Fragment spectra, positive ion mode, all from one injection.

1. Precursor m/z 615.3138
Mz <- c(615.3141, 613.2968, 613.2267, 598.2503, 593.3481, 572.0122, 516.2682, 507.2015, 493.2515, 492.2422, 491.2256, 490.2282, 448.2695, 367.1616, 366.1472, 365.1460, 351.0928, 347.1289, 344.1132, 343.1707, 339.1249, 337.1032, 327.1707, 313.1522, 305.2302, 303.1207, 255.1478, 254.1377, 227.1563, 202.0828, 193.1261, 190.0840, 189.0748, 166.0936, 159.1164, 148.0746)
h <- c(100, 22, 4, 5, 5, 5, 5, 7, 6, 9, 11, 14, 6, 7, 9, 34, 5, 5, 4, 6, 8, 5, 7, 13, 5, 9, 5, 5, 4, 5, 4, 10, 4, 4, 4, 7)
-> Ion C33H44N4NaO6+, likely [M+Na]+ of C33H44N4O6; structure open. A better scan would help confirm this. Estimated probability 0.72. RT = 209 s.
Ranked candidates for C33H44N4O6 [M+Na]+: Urobilinogen, CCC1=C(C)C(Cc2[nH]c(Cc3[nH]c(CC4NC(=O)C(C)=C4CC)c(C)c3CCC(=O)O)c(CCC(=O)O)c2C)NC1=O 0.34; not listed 0.66
Peak assignments: 148.0746 C9H10NO+; 159.1164 C12H15+; 190.0840 C9H13NNaO2+; 254.1377 C13H20NO4+; 313.1522 C16H22N2NaO3+; 337.1032 C18H18NaO5+; 344.1132 C18H18NO6+; 347.1289 C22H19O4+; 351.0928 C17H16N2NaO5+; 490.2282 C26H33N3NaO5+; 492.2422 C32H32N2O3+•; 493.2515 C26H36N3NaO5+•; 516.2682 C28H37N4NaO4+•; 615.3141 C33H44N4NaO6+ (precursor)

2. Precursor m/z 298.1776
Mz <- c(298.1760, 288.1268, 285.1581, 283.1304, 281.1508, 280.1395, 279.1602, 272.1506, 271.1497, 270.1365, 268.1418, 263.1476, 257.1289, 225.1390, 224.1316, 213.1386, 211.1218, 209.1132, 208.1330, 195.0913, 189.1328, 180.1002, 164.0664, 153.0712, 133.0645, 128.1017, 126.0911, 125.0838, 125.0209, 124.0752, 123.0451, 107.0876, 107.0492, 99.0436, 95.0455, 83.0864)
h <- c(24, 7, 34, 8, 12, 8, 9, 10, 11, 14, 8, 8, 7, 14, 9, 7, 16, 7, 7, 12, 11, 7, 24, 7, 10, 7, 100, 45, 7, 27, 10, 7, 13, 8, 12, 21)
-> Best ion formula, uncertain: C17H25NNaO2+. A better scan would help confirm this. Estimated probability 0.72. RT = 210 s.
Ranked candidates for C17H25NO2 [M+Na]+: Menthyl anthranilate, CC1CCC(C(C)C)C(OC(=O)c2ccccc2N)C1 0.13; not listed 0.87
Peak assignments: 83.0864 C6H11+; 99.0436 C5H7O2+; 107.0492 C7H7O+; 124.0752 C7H10NO+; 126.0911 C7H12NO+; 133.0645 C9H9O+; 180.1002 C8H15NNaO2+; 208.1330 C12H18NO2+ loss of C5H7Na; 281.1508 C17H22NaO2+ loss of NH3; 298.1760 C17H25NNaO2+ (precursor)

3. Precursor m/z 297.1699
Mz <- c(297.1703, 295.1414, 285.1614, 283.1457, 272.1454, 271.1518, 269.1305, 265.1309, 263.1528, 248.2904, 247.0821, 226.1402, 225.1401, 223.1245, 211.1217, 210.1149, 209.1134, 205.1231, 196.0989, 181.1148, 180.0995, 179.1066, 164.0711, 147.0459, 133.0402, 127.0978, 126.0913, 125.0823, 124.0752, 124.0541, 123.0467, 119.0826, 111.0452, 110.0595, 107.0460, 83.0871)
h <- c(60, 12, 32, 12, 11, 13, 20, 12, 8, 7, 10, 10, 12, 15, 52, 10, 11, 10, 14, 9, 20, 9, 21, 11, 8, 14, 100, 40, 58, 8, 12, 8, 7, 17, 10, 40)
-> Small ions: 126.0913 C7H12NO+. No formula scored well. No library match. RT = 209 s

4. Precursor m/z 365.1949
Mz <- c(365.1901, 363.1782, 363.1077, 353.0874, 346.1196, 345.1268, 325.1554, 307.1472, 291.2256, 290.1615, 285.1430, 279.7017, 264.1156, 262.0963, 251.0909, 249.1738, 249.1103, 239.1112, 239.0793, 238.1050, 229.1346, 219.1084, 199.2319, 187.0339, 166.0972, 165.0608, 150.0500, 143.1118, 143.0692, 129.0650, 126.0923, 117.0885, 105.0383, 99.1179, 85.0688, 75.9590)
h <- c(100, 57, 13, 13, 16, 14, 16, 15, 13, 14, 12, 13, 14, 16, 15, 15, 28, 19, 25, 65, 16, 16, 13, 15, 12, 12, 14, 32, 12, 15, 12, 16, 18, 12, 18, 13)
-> Best ion formula, uncertain: C18H30NaO6+. A better scan would help confirm this. RT = 210 s

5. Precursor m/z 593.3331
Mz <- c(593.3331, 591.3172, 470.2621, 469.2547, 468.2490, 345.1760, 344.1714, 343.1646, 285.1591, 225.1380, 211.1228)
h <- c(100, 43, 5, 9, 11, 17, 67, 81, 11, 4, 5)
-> Ion C33H45N4O6+, likely [M+H]+ of C33H44N4O6; structure open. Class: Tetrapyrroles and derivatives. Estimated probability 0.86. RT = 209 s.
Ranked candidates for C33H44N4O6 [M+H]+: CCC1=C(C)C(=O)NC1CC1=NC(=Cc2[nH]c(CC3NC(=O)C(CC)C3C)c(C)c2CCC(=O)O)C(CCC(=O)O)=C1C (in silico) 0.12; CCC=C(C)C(Cc1[nH]c(C=C2N=C(CC3NC(=O)C(C)=C3CC)C(C)=C2CCC(=O)O)c(CCC(=O)O)c1C)NC=O 0.04; not listed 0.84
Peak assignments: 211.1228 C14H15N2+; 225.1380 C15H17N2+; 285.1591 C17H21N2O2+; 343.1646 C19H23N2O4+; 344.1714 C19H24N2O4+•; 468.2490 C26H34N3O5+; 469.2547 C26H35N3O5+•; 470.2621 C26H36N3O5+; 593.3331 C33H45N4O6+ (precursor)

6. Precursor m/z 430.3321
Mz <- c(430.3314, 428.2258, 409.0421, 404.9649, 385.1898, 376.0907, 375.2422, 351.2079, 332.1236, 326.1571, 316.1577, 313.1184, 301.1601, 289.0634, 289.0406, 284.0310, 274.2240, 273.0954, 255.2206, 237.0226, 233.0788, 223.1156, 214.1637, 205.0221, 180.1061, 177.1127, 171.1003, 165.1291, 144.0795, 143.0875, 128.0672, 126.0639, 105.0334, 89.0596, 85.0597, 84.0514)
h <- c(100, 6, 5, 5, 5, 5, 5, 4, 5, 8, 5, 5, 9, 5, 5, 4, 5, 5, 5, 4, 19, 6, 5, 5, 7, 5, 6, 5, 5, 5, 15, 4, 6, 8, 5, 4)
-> Best ion formula, uncertain: C27H44NO3+. RT = 213 s

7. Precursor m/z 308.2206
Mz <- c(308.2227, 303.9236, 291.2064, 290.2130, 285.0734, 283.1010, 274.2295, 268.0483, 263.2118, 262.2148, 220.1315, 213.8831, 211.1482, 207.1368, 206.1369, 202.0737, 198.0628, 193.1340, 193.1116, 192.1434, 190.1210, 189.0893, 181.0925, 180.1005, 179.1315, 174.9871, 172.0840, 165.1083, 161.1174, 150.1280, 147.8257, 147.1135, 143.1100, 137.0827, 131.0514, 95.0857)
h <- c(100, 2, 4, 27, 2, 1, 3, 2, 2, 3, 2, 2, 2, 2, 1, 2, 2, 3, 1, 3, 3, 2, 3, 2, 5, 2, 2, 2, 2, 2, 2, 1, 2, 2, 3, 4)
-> Composition C18H30NO3+; not identified further. A better scan would help confirm this. RT = 214 s

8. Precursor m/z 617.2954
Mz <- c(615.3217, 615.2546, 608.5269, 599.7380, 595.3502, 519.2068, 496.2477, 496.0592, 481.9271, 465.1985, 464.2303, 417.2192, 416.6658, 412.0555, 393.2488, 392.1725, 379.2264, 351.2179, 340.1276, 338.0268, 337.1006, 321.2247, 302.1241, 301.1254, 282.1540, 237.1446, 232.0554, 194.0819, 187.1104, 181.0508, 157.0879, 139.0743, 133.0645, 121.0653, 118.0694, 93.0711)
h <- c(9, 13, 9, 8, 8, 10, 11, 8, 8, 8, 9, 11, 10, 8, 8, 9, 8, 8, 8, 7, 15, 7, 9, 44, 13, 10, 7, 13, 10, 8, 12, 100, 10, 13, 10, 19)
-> Best ion formula, uncertain: C33H45O11+. A better scan would help confirm this. Estimated probability 0.82. RT = 215 s.
Peak assignments: 121.0653 C8H9O+; 133.0645 C9H9O+; 139.0743 C8H11O2+; 187.1104 C13H15O+; 351.2179 C20H31O5+; 379.2264 C25H31O3+; 393.2488 C19H37O8+; 496.2477 C29H36O7+•

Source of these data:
Organism or sample type: Homo sapiens
MS platform: maXis
This injection: material: feces
Data set: Danone fermentation study
